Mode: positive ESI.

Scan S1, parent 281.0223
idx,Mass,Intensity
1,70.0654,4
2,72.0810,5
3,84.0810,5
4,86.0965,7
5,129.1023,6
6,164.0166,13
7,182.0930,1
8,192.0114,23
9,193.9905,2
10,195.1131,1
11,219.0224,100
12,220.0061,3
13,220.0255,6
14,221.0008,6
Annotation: Best ion formula, uncertain: C11H9N2O5S+. Retention 1.1 min.
Fragment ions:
  221.0008 C9H5N2O3S+ (loss of C2H4O2)
  219.0224 C10H7N2O2S+ (loss of CH2O3)
  192.0114 C9H6NO2S+ (loss of C2H3NO3)
  164.0166 C8H6NOS+

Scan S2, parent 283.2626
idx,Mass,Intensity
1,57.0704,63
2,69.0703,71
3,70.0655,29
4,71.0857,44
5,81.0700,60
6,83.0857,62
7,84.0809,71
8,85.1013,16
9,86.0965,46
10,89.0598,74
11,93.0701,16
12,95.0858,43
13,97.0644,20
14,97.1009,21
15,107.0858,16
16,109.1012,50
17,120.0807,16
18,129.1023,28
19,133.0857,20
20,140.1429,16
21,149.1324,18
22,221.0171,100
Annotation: By mass alone: 109.1012 C8H13+, 97.1009 C7H13+, 95.0858 C7H11+, 89.0598 C4H9O2+, 85.1013 C6H13+, 83.0857 C6H11+, 81.0700 C6H9+, 71.0857 C5H11+, 70.0655 C4H8N+, 69.0703 C5H9+, 57.0704 C4H9+. Commonly read as 89.0598 (polyethylene glycol unit), 70.0655 (proline immonium), though other structures fit. No formula scored well. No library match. Retention 1.1 min.

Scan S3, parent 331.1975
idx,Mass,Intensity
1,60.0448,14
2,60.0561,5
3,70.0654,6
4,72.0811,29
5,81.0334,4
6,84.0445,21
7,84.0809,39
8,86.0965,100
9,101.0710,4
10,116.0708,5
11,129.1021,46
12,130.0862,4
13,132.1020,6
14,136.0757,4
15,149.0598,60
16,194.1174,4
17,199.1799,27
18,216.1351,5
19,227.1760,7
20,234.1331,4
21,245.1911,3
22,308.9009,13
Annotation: Best ion formula, uncertain: C14H27N4O5+. This ion alone may not settle the call. Retention 1.2 min.
Fragment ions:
  234.1331 C10H20NO5+ (loss of C4H7N3)
  227.1760 C12H23N2O2+
  216.1351 C9H18N3O3+
  199.1799 C11H23N2O+
  149.0598 C9H9O2+
  136.0757 C8H10NO+
  132.1020 C6H14NO2+
  129.1021 C6H13N2O+
  116.0708 C5H10NO2+
  86.0965 C5H12N+
  84.0809 C5H10N+
  84.0445 C4H6NO+
  72.0811 C4H10N+
  70.0654 C4H8N+
  60.0448 C2H6NO+

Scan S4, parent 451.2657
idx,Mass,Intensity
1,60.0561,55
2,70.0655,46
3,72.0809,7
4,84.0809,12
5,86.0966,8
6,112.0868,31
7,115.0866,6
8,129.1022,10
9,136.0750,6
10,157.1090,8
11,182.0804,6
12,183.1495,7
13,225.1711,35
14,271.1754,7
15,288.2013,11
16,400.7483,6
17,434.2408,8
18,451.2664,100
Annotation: Ion C21H35N6O5+, likely [M+H]+ of C21H34N6O5; structure open. Likely class: Polypeptides. Retention 1.2 min.
Chance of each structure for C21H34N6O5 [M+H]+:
  arginyl-isoleucyl-tyrosine, CCC(C)C(NC(=O)C(N)CCCNC(=N)N)C(=O)NC(Cc1ccc(O)cc1)C(=O)O, p=16%
  Arg-Leu-Tyr, CC(C)CC(NC(=O)C(N)CCCN=C(N)N)C(=O)NC(Cc1ccc(O)cc1)C(=O)O, p=9%
  none of these, p=75%
Fragment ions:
  451.2664 C21H35N6O5+ (precursor)
  434.2408 C21H32N5O5+ (loss of NH3)
  271.1754 C12H23N4O3+
  225.1711 C11H21N4O+
  183.1495 C10H19N2O+
  182.0804 C9H12NO3+
  157.1090 C6H13N4O+
  136.0750 C8H10NO+
  129.1022 C6H13N2O+
  115.0866 C5H11N2O+
  112.0868 C5H10N3+
  86.0966 C5H12N+
  84.0809 C5H10N+
  72.0809 C4H10N+
  70.0655 C4H8N+

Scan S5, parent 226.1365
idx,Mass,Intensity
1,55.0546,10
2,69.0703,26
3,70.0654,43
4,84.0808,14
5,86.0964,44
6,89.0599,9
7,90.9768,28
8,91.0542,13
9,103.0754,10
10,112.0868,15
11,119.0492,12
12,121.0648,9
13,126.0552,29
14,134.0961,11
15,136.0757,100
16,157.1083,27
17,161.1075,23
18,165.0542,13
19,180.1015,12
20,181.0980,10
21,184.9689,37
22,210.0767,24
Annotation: By mass alone: 134.0961 C9H12N+, 112.0868 C5H10N3+, 91.0542 C7H7+, 86.0964 C5H12N+, 84.0808 C5H10N+, 70.0654 C4H8N+, 69.0703 C5H9+, 55.0546 C4H7+. Commonly read as 86.0964 (leucine or isoleucine immonium), 70.0654 (proline immonium), though other structures fit. No formula scored well. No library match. Retention 1.2 min.

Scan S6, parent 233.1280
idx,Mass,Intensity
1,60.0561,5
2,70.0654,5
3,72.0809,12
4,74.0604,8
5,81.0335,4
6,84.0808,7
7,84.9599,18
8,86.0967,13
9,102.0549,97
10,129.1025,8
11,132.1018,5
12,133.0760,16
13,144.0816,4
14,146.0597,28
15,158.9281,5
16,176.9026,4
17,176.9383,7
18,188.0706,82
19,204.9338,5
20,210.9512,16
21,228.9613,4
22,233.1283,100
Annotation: [M+H]+ of C13H16N2O2, probably 2-(dimethylamino)-3-(1H-indol-3-yl)propanoic acid, CN(C)C(Cc1c[nH]c2ccccc12)C(=O)O. Likely class: Indoles and derivatives. Retention 1.2 min.
Chance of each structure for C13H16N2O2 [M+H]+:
  2-(dimethylamino)-3-(1H-indol-3-yl)propanoic acid, CN(C)C(Cc1c[nH]c2ccccc12)C(=O)O, p=74%
  none of these, p=26%
Fragment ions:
  233.1283 C13H17N2O2+ (precursor)
  188.0706 C11H10NO2+ (loss of C2H7N)
  146.0597 C9H8NO+ (loss of C4H9NO)
  133.0760 C8H9N2+
  129.1025 C6H13N2O+
  102.0549 C4H8NO2+
  86.0967 C5H12N+
  84.0808 C5H10N+
  81.0335 C5H5O+
  74.0604 C3H8NO+
  72.0809 C4H10N+
  70.0654 C4H8N+

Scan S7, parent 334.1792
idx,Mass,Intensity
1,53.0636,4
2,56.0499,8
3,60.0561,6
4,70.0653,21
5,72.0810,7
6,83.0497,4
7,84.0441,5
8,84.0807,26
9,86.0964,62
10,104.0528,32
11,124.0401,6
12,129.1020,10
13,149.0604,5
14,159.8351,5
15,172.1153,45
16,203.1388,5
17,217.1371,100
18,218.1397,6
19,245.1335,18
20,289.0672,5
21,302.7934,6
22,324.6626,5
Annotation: Tentatively Met-Leu-Ala, CSCCC(N)C(=O)NC(CC(C)C)C(=O)NC(C)C(=O)O or a related isomer (C14H27N3O4S, [M+H]+). Retention 1.2 min.
Chance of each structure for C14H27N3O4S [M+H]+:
  Met-Leu-Ala, CSCCC(N)C(=O)NC(CC(C)C)C(=O)NC(C)C(=O)O, p=13%
  Met-Ile-Ala, CCC(C)C(NC(=O)C(N)CCSC)C(=O)NC(C)C(=O)O, p=9%
  none of these, p=78%
Fragment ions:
  217.1371 C10H21N2OS+
  203.1388 C9H19N2O3+
  172.1153 C9H18NS+
  149.0604 C9H9O2+
  129.1020 C6H13N2O+
  124.0401 C6H6NO2+
  104.0528 C4H10NS+
  86.0964 C5H12N+
  84.0807 C5H10N+
  84.0441 C4H6NO+
  83.0497 C5H7O+
  72.0810 C4H10N+
  70.0653 C4H8N+
  56.0499 C3H6N+

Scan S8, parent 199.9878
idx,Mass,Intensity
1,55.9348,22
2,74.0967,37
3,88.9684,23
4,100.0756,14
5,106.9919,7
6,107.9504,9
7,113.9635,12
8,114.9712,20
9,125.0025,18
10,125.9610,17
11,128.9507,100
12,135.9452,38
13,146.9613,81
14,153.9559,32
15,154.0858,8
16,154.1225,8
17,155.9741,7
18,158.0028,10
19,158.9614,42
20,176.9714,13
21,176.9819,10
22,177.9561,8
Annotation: Reads as inorganic or metal-containing ion. Retention 1.2 min.

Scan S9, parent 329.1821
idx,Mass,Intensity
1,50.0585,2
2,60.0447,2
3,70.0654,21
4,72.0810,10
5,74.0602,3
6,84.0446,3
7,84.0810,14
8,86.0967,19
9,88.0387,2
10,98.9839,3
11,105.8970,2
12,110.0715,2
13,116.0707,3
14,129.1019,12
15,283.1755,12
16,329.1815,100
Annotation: Best ion formula, uncertain: C14H25N4O5+. Retention 1.2 min.
Fragment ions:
  329.1815 C14H25N4O5+ (precursor)
  283.1755 C13H23N4O3+ (loss of CH2O2)
  129.1019 C6H13N2O+
  116.0707 C5H10NO2+
  110.0715 C5H8N3+
  88.0387 C3H6NO2+
  86.0967 C5H12N+
  84.0810 C5H10N+
  84.0446 C4H6NO+
  74.0602 C3H8NO+
  72.0810 C4H10N+
  70.0654 C4H8N+
  60.0447 C2H6NO+

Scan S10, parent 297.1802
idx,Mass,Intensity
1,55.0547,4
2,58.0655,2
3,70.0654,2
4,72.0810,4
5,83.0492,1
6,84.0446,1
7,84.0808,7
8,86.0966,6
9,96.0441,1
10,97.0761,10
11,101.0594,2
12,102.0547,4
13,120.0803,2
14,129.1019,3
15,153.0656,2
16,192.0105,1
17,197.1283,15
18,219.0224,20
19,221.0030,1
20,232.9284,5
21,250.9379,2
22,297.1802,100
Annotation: Best ion formula, uncertain: C15H25N2O4+. This scan alone may not settle the call. Retention 1.2 min.
Fragment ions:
  297.1802 C15H25N2O4+ (precursor)
  197.1283 C10H17N2O2+
  153.0656 C7H9N2O2+
  129.1019 C6H13N2O+
  120.0803 C8H10N+
  102.0547 C4H8NO2+
  101.0594 C5H9O2+
  97.0761 C5H9N2+
  96.0441 C5H6NO+
  86.0966 C5H12N+
  84.0808 C5H10N+
  84.0446 C4H6NO+
  83.0492 C5H7O+
  72.0810 C4H10N+
  70.0654 C4H8N+
  58.0655 C3H8N+
  55.0547 C4H7+

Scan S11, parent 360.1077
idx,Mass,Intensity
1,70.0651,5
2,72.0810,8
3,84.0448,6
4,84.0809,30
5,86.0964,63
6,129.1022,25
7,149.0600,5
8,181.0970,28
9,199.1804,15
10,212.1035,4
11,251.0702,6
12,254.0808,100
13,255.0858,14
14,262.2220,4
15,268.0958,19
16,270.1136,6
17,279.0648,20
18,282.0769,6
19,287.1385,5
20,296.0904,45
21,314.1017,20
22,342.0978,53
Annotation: Mass differences fit H2O to 342.0978, CH2O2 to 314.1017. By mass alone: 86.0964 C5H12N+, 84.0809 C5H10N+, 84.0448 C4H6NO+, 72.0810 C4H10N+, 70.0651 C4H8N+. Commonly read as 86.0964 (leucine or isoleucine immonium), 84.0809 (lysine or pipecolate immonium), though other structures fit. Tentative formulas, best first: C12H24KN3O5P+ (100% of fragment height). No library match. Retention 1.2 min.

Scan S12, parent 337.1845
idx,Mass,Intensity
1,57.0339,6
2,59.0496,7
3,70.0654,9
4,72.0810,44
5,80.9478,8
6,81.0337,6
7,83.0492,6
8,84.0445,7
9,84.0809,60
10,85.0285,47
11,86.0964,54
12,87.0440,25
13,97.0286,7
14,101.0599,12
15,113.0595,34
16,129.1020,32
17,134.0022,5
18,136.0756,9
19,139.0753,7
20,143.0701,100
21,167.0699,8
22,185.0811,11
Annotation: By mass alone: 136.0756 C8H10NO+, 101.0599 C5H9O2+, 97.0286 C5H5O2+, 87.0440 C4H7O2+, 86.0964 C5H12N+, 85.0285 C4H5O2+, 84.0809 C5H10N+, 84.0445 C4H6NO+, 83.0492 C5H7O+, 81.0337 C5H5O+, 72.0810 C4H10N+, 70.0654 C4H8N+, 59.0496 C3H7O+, 57.0339 C3H5O+. Commonly read as 86.0964 (leucine or isoleucine immonium), 84.0809 (lysine or pipecolate immonium), though other structures fit. No formula scored well. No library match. Retention 1.2 min.

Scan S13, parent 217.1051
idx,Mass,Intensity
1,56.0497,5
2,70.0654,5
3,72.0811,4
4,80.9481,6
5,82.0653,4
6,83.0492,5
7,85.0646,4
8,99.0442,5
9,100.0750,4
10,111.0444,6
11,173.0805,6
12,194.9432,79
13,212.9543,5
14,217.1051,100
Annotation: Reads as inorganic or metal-containing ion. This scan alone may not settle the call. Retention 1.3 min.

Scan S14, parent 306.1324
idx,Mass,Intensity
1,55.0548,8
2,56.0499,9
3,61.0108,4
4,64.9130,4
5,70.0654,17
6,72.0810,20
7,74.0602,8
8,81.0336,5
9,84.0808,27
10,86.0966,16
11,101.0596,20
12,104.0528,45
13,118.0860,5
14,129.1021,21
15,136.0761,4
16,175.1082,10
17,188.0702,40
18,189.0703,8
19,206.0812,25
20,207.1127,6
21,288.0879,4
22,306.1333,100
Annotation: By mass alone: 136.0761 C8H10NO+, 118.0860 C5H12NO2+, 86.0966 C5H12N+, 84.0808 C5H10N+, 81.0336 C5H5O+, 74.0602 C3H8NO+, 72.0810 C4H10N+, 70.0654 C4H8N+, 56.0499 C3H6N+, 55.0548 C4H7+. Commonly read as 86.0966 (leucine or isoleucine immonium), 84.0808 (lysine or pipecolate immonium), 70.0654 (proline immonium), though other structures fit. No formula scored well. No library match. Retention 1.3 min.

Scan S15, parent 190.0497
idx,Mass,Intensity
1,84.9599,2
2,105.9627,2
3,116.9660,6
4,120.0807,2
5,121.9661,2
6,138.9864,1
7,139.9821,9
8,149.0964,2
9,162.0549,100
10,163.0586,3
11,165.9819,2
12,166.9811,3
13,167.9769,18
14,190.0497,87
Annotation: [M+H]+ of C10H7NO3, probably Kynurenic acid, O=C(O)c1cc(=O)c2ccccc2[nH]1. Retention 1.3 min.
Chance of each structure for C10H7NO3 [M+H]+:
  Kynurenic acid, O=C(O)c1cc(=O)c2ccccc2[nH]1, p=77%
  none of these, p=23%
Fragment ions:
  190.0497 C10H8NO3+ (precursor)
  162.0549 C9H8NO2+ (loss of CO)

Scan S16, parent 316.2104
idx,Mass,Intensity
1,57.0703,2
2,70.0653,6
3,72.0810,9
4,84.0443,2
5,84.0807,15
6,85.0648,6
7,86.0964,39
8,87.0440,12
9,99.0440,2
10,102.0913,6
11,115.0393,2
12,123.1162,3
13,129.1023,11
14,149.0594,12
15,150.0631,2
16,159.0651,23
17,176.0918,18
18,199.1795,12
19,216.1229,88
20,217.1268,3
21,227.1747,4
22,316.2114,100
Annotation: Tentatively COC(=O)CCC(=O)OCCN1C(C)(C)CC(O)CC1(C)C (C16H29NO5, [M+H]+). Retention 1.3 min.
Chance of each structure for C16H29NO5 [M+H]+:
  COC(=O)CCC(=O)OCCN1C(C)(C)CC(O)CC1(C)C, p=56%
  C=C(CC(=O)OC)OOCCN1C(C)(C)CC(O)CC1(C)C, p=4%
  none of these, p=40%
Fragment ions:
  316.2114 C16H30NO5+ (precursor)
  216.1229 C10H18NO4+
  176.0918 C7H14NO4+
  159.0651 C7H11O4+
  149.0594 C9H9O2+
  102.0913 C5H12NO+
  87.0440 C4H7O2+
  86.0964 C5H12N+
  85.0648 C5H9O+
  84.0807 C5H10N+
  72.0810 C4H10N+
  70.0653 C4H8N+

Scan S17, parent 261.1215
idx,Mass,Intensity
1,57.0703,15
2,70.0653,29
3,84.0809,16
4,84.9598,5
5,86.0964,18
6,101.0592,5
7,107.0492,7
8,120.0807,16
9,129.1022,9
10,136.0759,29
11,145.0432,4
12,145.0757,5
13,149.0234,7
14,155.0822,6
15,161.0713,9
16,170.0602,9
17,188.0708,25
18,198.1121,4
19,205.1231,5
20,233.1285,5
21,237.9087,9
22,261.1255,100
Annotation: By mass alone: 145.0757 C9H9N2+, 136.0759 C8H10NO+, 129.1022 C6H13N2O+, 120.0807 C8H10N+, 107.0492 C7H7O+, 86.0964 C5H12N+, 84.0809 C5H10N+, 70.0653 C4H8N+, 57.0703 C4H9+. Commonly read as 136.0759 (tyrosine immonium), 120.0807 (phenylalanine immonium), 86.0964 (leucine or isoleucine immonium), though other structures fit. No formula scored well. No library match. Retention 1.3 min.

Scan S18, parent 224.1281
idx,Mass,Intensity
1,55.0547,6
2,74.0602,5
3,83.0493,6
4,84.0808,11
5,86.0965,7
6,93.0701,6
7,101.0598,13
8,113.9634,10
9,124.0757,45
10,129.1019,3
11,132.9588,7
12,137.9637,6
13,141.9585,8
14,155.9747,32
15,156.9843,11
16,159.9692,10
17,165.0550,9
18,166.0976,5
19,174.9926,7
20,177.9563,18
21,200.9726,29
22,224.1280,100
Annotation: The ion is C12H18NO3+. This scan alone may not settle the call. Retention 1.3 min.

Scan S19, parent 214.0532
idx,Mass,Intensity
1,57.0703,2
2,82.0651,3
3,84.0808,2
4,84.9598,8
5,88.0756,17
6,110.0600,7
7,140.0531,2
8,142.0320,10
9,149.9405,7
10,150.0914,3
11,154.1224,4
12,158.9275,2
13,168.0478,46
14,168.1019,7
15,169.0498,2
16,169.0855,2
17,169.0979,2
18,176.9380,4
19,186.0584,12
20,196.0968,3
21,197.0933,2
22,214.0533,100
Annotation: Mass differences fit CO to 186.0584, CH2O2 to 168.0478. Tentative formulas, best first: C9H12NO3S+ (59% of fragment height). Top candidate: [M+H]+ of C9H11NO3S. Under C9H12NO3S+: main product ions: 186.0584 C8H12NO2S+, 168.0478 C8H10NOS+, 150.0914 C9H12NO+, 142.0320 C6H8NOS+, 140.0531 C7H10NS+, 110.0600 C6H8NO+, 84.0808 C5H10N+, 82.0651 C5H8N+, 57.0703 C4H9+. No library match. Retention 1.3 min.

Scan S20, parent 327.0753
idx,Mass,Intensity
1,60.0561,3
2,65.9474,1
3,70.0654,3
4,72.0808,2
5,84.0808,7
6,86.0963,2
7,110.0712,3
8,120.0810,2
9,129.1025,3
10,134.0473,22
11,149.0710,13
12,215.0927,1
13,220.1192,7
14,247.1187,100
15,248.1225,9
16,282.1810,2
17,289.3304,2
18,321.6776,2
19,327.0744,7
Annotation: Best ion formula, uncertain: C12H15N4O5S+. Retention 1.3 min.
Fragment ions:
  327.0744 C12H15N4O5S+ (precursor)
  247.1187 C12H15N4O2+ (loss of SO3)
  149.0710 C8H9N2O+
  134.0473 C7H6N2O+•
  84.0808 C5H10N+

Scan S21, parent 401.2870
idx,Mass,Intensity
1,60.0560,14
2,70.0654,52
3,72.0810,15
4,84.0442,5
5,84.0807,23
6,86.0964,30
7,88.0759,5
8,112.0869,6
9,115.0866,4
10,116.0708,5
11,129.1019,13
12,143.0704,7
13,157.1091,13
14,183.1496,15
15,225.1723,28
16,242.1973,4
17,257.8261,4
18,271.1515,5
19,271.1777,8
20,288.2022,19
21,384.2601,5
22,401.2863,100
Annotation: Ion C18H37N6O4+, likely [M+H]+ of C18H36N6O4; structure open. Likely class: Polypeptides. Retention 1.4 min.
Chance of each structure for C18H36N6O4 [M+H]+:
  Arg-Ile-Ile, CCC(C)C(NC(=O)C(NC(=O)C(N)CCCN=C(N)N)C(C)CC)C(=O)O, p=8%
  Arg-Ile-Leu, CCC(C)C(NC(=O)C(N)CCCN=C(N)N)C(=O)NC(CC(C)C)C(=O)O, p=4%
  Arg-Leu-Ile, CCC(C)C(NC(=O)C(CC(C)C)NC(=O)C(N)CCCN=C(N)N)C(=O)O, p=4%
  none of these, p=84%
Fragment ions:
  401.2863 C18H37N6O4+ (precursor)
  384.2601 C18H34N5O4+ (loss of NH3)
  288.2022 C12H26N5O3+
  271.1515 C10H19N6O3+
  242.1973 C11H24N5O+
  183.1496 C10H19N2O+
  157.1091 C6H13N4O+
  143.0704 C7H11O3+
  129.1019 C6H13N2O+
  116.0708 C5H10NO2+
  115.0866 C5H11N2O+
  112.0869 C5H10N3+
  88.0759 C4H10NO+
  86.0964 C5H12N+
  84.0807 C5H10N+
  84.0442 C4H6NO+
  72.0810 C4H10N+
  70.0654 C4H8N+

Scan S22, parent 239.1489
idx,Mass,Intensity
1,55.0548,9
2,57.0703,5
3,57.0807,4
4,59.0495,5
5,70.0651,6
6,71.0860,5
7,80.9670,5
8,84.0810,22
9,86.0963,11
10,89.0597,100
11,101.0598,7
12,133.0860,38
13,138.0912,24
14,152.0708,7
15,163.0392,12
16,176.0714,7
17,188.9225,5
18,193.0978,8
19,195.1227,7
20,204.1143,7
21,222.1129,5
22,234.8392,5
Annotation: By mass alone: 152.0708 C8H10NO2+, 133.0860 C6H13O3+, 89.0597 C4H9O2+, 86.0963 C5H12N+, 84.0810 C5H10N+, 70.0651 C4H8N+, 59.0495 C3H7O+, 57.0703 C4H9+, 55.0548 C4H7+. Commonly read as 133.0860 (polyethylene glycol unit), 89.0597 (polyethylene glycol unit), 84.0810 (lysine or pipecolate immonium), though other structures fit. No formula scored well. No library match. Retention 1.4 min.

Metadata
Organism or sample type: Homo sapiens
MS platform: Q Exactive
Material: stool
Treatment: stored in buffer
Method: C18 RP UHPLC positive, Q Exactive
Data set: Neurogerm Core buffer-stored samples.
Repository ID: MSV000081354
